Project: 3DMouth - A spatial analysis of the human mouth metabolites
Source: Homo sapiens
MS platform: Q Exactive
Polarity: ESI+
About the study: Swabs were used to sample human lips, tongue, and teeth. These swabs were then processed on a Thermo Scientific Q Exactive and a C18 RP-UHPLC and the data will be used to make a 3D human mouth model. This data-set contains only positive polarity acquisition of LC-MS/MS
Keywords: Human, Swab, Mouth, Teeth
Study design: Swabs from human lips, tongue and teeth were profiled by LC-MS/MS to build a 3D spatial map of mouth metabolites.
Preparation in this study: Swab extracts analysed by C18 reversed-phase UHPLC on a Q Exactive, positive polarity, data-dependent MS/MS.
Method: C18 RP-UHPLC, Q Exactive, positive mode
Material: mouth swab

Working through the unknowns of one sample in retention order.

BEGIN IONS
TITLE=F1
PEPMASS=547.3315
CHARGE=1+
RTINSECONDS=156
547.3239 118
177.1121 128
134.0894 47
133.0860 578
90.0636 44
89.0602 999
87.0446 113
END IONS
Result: Likely dodecaethylene glycol, OCCOCCOCCOCCOCCOCCOCCOCCOCCOCCOCCOCCO (C24H50O13, [M+H]+). Class: Organooxygen compounds. Estimated probability 0.83.
Peak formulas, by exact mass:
- 177.1121 = C8H17O4+ (piece *CCOCCOCCOCCO)
- 133.0860 = C6H13O3+ (piece *CCOCCOCCO)
- 89.0602 = C4H9O2+ (piece *CCOCCO)
- 87.0446 = C4H7O2+
Candidates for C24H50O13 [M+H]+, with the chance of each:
- dodecaethylene glycol, OCCOCCOCCOCCOCCOCCOCCOCCOCCOCCOCCOCCO (0.83)
- something else (0.17)

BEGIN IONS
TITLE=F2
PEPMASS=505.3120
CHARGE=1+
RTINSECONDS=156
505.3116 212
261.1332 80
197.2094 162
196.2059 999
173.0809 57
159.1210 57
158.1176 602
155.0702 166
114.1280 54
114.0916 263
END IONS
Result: Fragments with one fitting formula: 114.1280 C7H16N+. Formula candidates: C24H45N2O9+ (76% of fragment height).

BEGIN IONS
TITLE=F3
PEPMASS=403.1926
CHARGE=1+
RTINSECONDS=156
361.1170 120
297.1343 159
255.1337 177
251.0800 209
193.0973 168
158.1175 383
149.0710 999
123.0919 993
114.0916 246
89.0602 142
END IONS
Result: Fragments with one fitting formula: 123.0919 C7H11N2+, 89.0602 C4H9O2+.

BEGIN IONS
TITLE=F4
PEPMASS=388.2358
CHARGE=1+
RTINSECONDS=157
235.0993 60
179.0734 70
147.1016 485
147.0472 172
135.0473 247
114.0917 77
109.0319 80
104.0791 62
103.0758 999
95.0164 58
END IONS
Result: Fragments with one fitting formula: 114.0917 C6H12NO+, 103.0758 C5H11O2+.

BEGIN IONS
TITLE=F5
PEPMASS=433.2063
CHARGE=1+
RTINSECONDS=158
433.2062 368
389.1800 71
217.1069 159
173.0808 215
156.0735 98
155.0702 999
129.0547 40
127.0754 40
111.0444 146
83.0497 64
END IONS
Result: [M+H]+ of C20H32O10; best candidate, uncertain: 1,4,7,14,17,20-hexaoxacyclohexacosane-8,13,21,26-tetrone, O=C1CCCCC(=O)OCCOCCOC(=O)CCCCC(=O)OCCOCCO1. Class: Carboxylic acids and derivatives. Estimated probability 0.67.
Peak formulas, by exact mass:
- 433.2062 = C20H33O10+ precursor
- 389.1800 = C18H29O9+ (C2H4O lost)
- 217.1069 = C10H17O5+
- 173.0808 = C8H13O4+
- 129.0547 = C6H9O3+
- 127.0754 = C7H11O2+
- 111.0444 = C6H7O2+
- 83.0497 = C5H7O+
Candidates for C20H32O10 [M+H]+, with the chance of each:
- 1,4,7,14,17,20-hexaoxacyclohexacosane-8,13,21,26-tetrone, O=C1CCCCC(=O)OCCOCCOC(=O)CCCCC(=O)OCCOCCO1 (0.67)
- something else (0.33)

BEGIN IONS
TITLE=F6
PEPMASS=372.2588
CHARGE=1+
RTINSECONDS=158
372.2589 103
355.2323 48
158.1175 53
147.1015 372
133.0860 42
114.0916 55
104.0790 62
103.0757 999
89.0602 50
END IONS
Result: Likely COCCOCCOCCOCCOCCOCCOCCOC (C16H34O8, [M+NH4]+). Estimated probability 0.80.
Peak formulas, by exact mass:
- 372.2589 = C16H38NO8+ precursor
- 355.2323 = C16H35O8+ (NH3 lost)
- 158.1175 = C8H16NO2+
- 147.1015 = C7H15O3+ (piece *CCOCCOCCOC)
- 133.0860 = C6H13O3+ (piece *COCCOCCOC)
- 103.0757 = C5H11O2+ (piece *CCOCCOC)
- 89.0602 = C4H9O2+ (piece *COCCOC)
Candidates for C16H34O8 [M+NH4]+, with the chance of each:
- COCCOCCOCCOCCOCCOCCOCCOC (0.80)
- something else (0.20)

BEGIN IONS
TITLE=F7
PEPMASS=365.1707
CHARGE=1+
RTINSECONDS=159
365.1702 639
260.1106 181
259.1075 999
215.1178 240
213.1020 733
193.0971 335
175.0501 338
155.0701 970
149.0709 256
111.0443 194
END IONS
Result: C18H25N2O6+; most likely C18H24N2O6 as [M+H]+. No structure assigned. Estimated probability 0.89.
Peak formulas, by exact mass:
- 365.1702 = C18H25N2O6+ precursor
- 259.1075 = C14H15N2O3+
- 215.1178 = C13H15N2O+
- 213.1020 = C13H13N2O+
- 193.0971 = C10H13N2O2+
- 175.0501 = C9H7N2O2+
- 149.0709 = C8H9N2O+
- 111.0443 = C6H7O2+

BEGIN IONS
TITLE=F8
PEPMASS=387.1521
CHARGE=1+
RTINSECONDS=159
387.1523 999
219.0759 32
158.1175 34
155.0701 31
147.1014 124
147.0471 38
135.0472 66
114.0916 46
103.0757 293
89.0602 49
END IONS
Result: C18H24N2NaO6+; most likely C18H24N2O6 as [M+Na]+. No structure assigned. Another ion of the same compound would help confirm this. Estimated probability 0.83.
Peak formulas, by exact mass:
- 387.1523 = C18H24N2NaO6+ precursor
- 219.0759 = C11H11N2O3+
- 158.1175 = C8H16NO2+
- 147.1014 = C7H15O3+
- 114.0916 = C6H12NO+
- 103.0757 = C5H11O2+
- 89.0602 = C4H9O2+

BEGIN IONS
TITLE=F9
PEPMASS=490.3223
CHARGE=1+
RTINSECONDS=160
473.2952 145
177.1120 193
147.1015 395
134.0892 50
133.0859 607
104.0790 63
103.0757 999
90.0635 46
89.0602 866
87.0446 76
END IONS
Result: Likely COCCOCCOCCOCCOCCOCCOCCOCCOCCOCCO (C21H44O11, [M+NH4]+). Class: Organooxygen compounds. Estimated probability 0.75.
Peak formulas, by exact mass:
- 473.2952 = C21H45O11+ (NH3 lost)
- 177.1120 = C8H17O4+
- 147.1015 = C7H15O3+ (piece *CCOCCOCCOC)
- 133.0859 = C6H13O3+
- 103.0757 = C5H11O2+ (piece *CCOCCOC)
- 89.0602 = C4H9O2+
- 87.0446 = C4H7O2+
Candidates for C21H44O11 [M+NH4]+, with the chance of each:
- COCCOCCOCCOCCOCCOCCOCCOCCOCCOCCO (0.75)
- something else (0.25)

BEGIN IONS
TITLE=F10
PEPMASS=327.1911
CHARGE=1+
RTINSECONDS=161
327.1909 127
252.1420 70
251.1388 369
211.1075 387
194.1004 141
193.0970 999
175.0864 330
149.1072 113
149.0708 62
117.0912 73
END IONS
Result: Fragments with one fitting formula: 149.1072 C9H13N2+. Formula candidates: C16H27N2O5+ (79% of fragment height).

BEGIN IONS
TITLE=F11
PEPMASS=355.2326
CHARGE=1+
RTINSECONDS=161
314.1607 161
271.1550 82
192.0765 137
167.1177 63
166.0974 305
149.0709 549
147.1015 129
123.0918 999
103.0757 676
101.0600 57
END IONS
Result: Composition C16H35O8+; not identified further. Much of the strong signal is not assigned to this ion.

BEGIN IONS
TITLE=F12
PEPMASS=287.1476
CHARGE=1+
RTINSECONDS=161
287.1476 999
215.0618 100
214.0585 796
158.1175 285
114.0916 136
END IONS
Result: Best ion formula, uncertain: C13H20N4NaO2+. Another ion of the same compound would help confirm this. Estimated probability 0.72.
Peak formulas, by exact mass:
- 287.1476 = C13H20N4NaO2+ precursor
- 214.0585 = C9H9N3NaO2+ (C4H11N lost)
- 158.1175 = C8H16NO2+
- 114.0916 = C6H12NO+

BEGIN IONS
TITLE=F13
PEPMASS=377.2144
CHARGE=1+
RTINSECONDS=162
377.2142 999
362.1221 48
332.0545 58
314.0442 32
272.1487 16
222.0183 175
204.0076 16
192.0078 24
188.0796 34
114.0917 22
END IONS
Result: Composition C16H34NaO8+; not identified further. Another ion of the same compound would help confirm this.

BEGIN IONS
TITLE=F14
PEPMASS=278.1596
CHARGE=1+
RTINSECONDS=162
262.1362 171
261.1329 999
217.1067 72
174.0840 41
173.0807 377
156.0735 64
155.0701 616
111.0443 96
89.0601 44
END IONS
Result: [M+NH4]+ of C12H20O6; best candidate, uncertain: 1,4,7,10-tetraoxacyclohexadecane-11,16-dione, O=C1CCCCC(=O)OCCOCCOCCO1. Estimated probability 0.61.
Peak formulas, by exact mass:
- 261.1329 = C12H21O6+ (NH3 lost)
- 217.1067 = C10H17O5+ (C2H7NO lost)
- 173.0807 = C8H13O4+
- 111.0443 = C6H7O2+
- 89.0601 = C4H9O2+
Candidates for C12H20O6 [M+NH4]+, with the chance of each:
- 1,4,7,10-tetraoxacyclohexadecane-11,16-dione, O=C1CCCCC(=O)OCCOCCOCCO1 (0.61)
- something else (0.39)

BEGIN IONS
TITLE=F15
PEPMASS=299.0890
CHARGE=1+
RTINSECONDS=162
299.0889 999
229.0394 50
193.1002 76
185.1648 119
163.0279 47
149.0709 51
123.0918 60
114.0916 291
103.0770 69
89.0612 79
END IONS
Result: Best ion formula, uncertain: C12H20KO6+. Another ion of the same compound would help confirm this.

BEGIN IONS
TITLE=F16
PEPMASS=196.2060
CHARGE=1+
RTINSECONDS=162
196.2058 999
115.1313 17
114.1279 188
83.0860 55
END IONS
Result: Likely N,N-Dicyclohexylmethylamine, CN(C1CCCCC1)C1CCCCC1 (C13H25N, [M+H]+). Estimated probability 0.88.
Peak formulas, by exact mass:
- 196.2058 = C13H26N+ precursor
- 114.1279 = C7H16N+ (piece *N(C)C1CCCCC1)
- 83.0860 = C6H11+ (piece *C1CCCCC1)
Candidates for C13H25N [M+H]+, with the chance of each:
- N,N-Dicyclohexylmethylamine, CN(C1CCCCC1)C1CCCCC1 (0.88)
- N-hept-6-enylcyclohexanamine, C=CCCCCCNC1CCCCC1 (0.05)
- something else (0.07)

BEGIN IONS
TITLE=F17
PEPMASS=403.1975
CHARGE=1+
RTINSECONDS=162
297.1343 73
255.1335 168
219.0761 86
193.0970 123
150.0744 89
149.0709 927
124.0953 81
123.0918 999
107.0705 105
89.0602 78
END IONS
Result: Fragments with one fitting formula: 123.0918 C7H11N2+, 107.0705 C4H11O3+, 89.0602 C4H9O2+. Formula candidates: C20H27N4O5+ (88% of fragment height).

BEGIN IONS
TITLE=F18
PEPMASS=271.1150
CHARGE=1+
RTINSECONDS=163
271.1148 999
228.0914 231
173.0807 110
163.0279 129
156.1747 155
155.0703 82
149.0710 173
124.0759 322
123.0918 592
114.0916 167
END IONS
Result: Composition C11H20NaO6+; not identified further. Another ion of the same compound would help confirm this. Much of the strong signal is not assigned to this ion.

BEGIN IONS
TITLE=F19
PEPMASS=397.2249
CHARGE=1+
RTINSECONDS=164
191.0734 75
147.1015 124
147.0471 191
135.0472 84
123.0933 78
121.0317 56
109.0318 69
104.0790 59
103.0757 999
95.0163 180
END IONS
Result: Fragments with one fitting formula: 103.0757 C5H11O2+. Formula candidates: C18H37O7S+ (73% of fragment height).

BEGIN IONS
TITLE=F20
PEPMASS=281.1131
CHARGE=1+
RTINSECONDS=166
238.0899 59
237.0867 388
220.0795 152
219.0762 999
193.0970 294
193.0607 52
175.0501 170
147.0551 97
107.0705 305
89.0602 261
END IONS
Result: Formula candidates: C13H17N2O5+ (79% of fragment height). If right, neutral C13H16N2O5, [M+H]+. If C13H17N2O5+: assigned ions: 237.0867 C11H13N2O4+, 219.0762 C11H11N2O3+, 193.0970 C10H13N2O2+, 193.0607 C9H9N2O3+, 175.0501 C9H7N2O2+, 147.0551 C8H7N2O+, 107.0705 C4H11O3+, 89.0602 C4H9O2+.

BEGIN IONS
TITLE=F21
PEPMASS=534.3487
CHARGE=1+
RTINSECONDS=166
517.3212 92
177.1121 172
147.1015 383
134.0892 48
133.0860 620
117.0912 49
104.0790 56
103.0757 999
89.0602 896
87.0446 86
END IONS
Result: Likely COCCOCCOCCOCCOCCOCCOCCOCCOCCOCCOCCO (C23H48O12, [M+NH4]+). Estimated probability 0.77.
Peak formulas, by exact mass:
- 517.3212 = C23H49O12+ (NH3 lost)
- 177.1121 = C8H17O4+
- 147.1015 = C7H15O3+ (piece *CCOCCOCCOC)
- 133.0860 = C6H13O3+
- 117.0912 = C6H13O2+
- 103.0757 = C5H11O2+ (piece *CCOCCOC)
- 89.0602 = C4H9O2+
- 87.0446 = C4H7O2+
Candidates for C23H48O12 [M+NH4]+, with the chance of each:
- COCCOCCOCCOCCOCCOCCOCCOCCOCCOCCOCCO (0.77)
- something else (0.23)

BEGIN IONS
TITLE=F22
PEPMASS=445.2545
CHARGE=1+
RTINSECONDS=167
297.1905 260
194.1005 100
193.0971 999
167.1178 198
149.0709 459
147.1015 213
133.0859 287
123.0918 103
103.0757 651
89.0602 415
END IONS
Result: Fragments with one fitting formula: 123.0918 C7H11N2+, 103.0757 C5H11O2+, 89.0602 C4H9O2+. Commonly read as 89.0602 (polyethylene glycol unit), though other structures fit. Formula candidates: C21H37N2O8+ (89% of fragment height).

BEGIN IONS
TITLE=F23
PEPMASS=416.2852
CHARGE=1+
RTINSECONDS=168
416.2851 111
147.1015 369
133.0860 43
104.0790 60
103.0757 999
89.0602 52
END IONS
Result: Likely COCCOCCOCCOCCOCCOCCOCCOCCOC (C18H38O9, [M+NH4]+). Class: Organooxygen compounds. Estimated probability 0.79.
Peak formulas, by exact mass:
- 416.2851 = C18H42NO9+ precursor
- 147.1015 = C7H15O3+ (piece *CCOCCOCCOC)
- 133.0860 = C6H13O3+ (piece *COCCOCCOC)
- 103.0757 = C5H11O2+ (piece *CCOCCOC)
- 89.0602 = C4H9O2+ (piece *COCCOC)
Candidates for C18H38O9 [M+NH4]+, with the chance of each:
- COCCOCCOCCOCCOCCOCCOCCOCCOC (0.79)
- something else (0.21)

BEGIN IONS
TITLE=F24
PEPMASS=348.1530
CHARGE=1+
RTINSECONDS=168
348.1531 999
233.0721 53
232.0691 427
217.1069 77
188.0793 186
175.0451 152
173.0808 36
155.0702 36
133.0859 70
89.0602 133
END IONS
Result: Fragments with one fitting formula: 89.0602 C4H9O2+. Commonly read as 89.0602 (polyethylene glycol unit), though other structures fit. Formula candidates: C15H23N3NaO5+ (81% of fragment height).

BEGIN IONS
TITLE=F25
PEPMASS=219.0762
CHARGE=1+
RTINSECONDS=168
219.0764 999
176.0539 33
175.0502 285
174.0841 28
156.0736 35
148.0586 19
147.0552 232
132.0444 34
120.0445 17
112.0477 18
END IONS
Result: C11H11N2O3+; most likely C11H10N2O3 as [M+H]+. No structure assigned. Estimated probability 0.73.
Peak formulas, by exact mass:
- 219.0764 = C11H11N2O3+ precursor
- 175.0502 = C9H7N2O2+ (C2H4O lost)
- 147.0552 = C8H7N2O+ (C3H4O2 lost)
- 132.0444 = C8H6NO+ (C3H5NO2 lost)
- 120.0445 = C7H6NO+ (C4H5NO2 lost)

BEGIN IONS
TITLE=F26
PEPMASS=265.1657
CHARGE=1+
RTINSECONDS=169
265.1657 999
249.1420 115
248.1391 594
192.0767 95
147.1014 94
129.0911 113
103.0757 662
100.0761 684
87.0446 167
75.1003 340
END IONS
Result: C13H21N4O2+; most likely C13H20N4O2 as [M+H]+. No structure assigned. Estimated probability 0.88.
Peak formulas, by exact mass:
- 265.1657 = C13H21N4O2+ precursor
- 248.1391 = C13H18N3O2+ (NH3 lost)
- 192.0767 = C9H10N3O2+ (C4H11N lost)
- 129.0911 = C7H13O2+
- 103.0757 = C5H11O2+
- 100.0761 = C5H10NO+
- 87.0446 = C4H7O2+

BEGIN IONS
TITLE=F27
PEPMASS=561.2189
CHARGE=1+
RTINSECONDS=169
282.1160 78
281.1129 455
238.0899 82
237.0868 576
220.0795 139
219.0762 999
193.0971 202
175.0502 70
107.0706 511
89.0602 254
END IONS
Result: Fragments with one fitting formula: 107.0706 C4H11O3+, 89.0602 C4H9O2+. Commonly read as 89.0602 (polyethylene glycol unit), though other structures fit.

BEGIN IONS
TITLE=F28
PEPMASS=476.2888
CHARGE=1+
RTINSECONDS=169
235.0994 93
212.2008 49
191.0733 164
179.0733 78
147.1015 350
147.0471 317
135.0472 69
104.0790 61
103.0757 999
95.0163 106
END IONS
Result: Best ion formula, uncertain: C20H46NO9S+. Estimated probability 0.69.
Peak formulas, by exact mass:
- 212.2008 = C13H26NO+
- 147.1015 = C7H15O3+
- 147.0471 = C6H11O2S+
- 135.0472 = C5H11O2S+
- 103.0757 = C5H11O2+
- 95.0163 = C2H7O2S+

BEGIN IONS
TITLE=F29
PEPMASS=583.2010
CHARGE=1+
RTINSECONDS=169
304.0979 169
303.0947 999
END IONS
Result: Formula candidates: C22H35N2O16+ (100% of fragment height).

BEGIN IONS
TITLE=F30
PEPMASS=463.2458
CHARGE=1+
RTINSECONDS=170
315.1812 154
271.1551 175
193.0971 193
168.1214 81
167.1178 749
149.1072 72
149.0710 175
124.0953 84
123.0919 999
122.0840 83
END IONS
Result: C25H31N6O3+; most likely C25H30N6O3 as [M+H]+. No structure assigned. Class: Benzene and substituted derivatives. Estimated probability 0.87.
Peak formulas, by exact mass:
- 315.1812 = C17H23N4O2+
- 271.1551 = C15H19N4O+
- 193.0971 = C10H13N2O2+
- 167.1178 = C9H15N2O+
- 149.1072 = C9H13N2+
- 149.0710 = C8H9N2O+
- 123.0919 = C7H11N2+

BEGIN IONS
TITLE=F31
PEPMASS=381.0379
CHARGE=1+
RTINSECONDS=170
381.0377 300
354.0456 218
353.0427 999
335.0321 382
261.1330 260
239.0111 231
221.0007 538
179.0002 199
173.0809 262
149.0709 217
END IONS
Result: Likely metal adduct ion. Estimated probability 0.66.

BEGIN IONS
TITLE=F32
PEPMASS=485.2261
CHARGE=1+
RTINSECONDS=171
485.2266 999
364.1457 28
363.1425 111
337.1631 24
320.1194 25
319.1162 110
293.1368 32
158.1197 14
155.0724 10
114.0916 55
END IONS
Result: C25H30N6NaO3+; most likely C25H30N6O3 as [M+Na]+. No structure assigned. Estimated probability 0.78.
Peak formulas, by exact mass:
- 485.2266 = C25H30N6NaO3+ precursor
- 363.1425 = C18H20N4NaO3+
- 337.1631 = C17H22N4NaO2+
- 319.1162 = C16H16N4NaO2+
- 114.0916 = C6H12NO+

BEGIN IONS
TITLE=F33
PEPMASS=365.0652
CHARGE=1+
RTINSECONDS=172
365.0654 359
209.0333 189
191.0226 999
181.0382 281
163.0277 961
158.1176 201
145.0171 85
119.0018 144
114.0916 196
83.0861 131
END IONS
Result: Fragments with one fitting formula: 83.0861 C6H11+.

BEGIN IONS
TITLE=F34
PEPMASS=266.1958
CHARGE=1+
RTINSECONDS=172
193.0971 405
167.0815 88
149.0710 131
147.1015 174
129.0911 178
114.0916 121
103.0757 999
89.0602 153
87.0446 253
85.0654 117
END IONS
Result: Best ion formula, uncertain: C12H28NO5+. Estimated probability 0.55.
Peak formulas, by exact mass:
- 147.1015 = C7H15O3+
- 129.0911 = C7H13O2+
- 103.0757 = C5H11O2+
- 89.0602 = C4H9O2+
- 87.0446 = C4H7O2+
- 85.0654 = C5H9O+
Candidates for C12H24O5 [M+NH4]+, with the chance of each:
- 3-[2-[2-[2-(2-methoxyethoxy)ethoxy]ethoxy]ethoxy]prop-1-ene, C=CCOCCOCCOCCOCCOC (0.28)
- something else (0.72)
